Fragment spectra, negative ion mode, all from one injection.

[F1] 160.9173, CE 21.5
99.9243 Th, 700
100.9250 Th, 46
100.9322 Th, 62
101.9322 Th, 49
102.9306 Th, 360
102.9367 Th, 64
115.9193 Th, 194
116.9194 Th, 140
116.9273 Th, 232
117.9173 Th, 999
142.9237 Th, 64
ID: Likely inorganic or metal-containing ion. The spectrum may be mixed. Eluted at 9.1 min.

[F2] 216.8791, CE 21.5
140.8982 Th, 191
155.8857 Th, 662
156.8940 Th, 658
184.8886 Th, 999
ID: Likely inorganic or metal-containing ion. Eluted at 9.1 min.

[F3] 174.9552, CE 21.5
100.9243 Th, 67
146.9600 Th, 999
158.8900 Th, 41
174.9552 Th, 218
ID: Likely inorganic or metal-containing ion. A better scan would help confirm this. Eluted at 9.1 min.

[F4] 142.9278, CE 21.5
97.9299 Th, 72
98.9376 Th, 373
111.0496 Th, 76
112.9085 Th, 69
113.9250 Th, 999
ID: Likely inorganic or metal-containing ion. A better scan would help confirm this. Eluted at 9.2 min.

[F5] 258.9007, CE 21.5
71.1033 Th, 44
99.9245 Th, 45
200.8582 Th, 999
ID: Likely inorganic or metal-containing ion. A better scan would help confirm this. Eluted at 9.2 min.

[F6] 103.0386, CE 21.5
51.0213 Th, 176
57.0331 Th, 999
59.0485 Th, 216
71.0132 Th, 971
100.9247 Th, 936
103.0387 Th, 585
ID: Neutral losses: CH4O to 71.0132, CH2O2 to 57.0331. The spectrum may be mixed. Eluted at 9.2 min.

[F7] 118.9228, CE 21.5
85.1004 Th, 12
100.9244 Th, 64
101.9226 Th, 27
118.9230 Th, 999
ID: Likely inorganic or metal-containing ion. A better scan would help confirm this. Eluted at 9.2 min.

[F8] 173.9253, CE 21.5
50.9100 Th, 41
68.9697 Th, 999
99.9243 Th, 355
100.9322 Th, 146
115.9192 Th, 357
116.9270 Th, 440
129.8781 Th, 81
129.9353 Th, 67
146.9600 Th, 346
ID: Likely inorganic or metal-containing ion. Eluted at 9.2 min.

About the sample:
Species: Solanum lycopersicum
MS platform: Thermo Q Exactive Plus Orbitrap
Strain: Moneymaker
Material: roots
Extract: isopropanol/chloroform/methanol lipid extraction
Treatment: hypoxia (48 h waterlogging)
Method: C30 reversed phase, negative mode
Study: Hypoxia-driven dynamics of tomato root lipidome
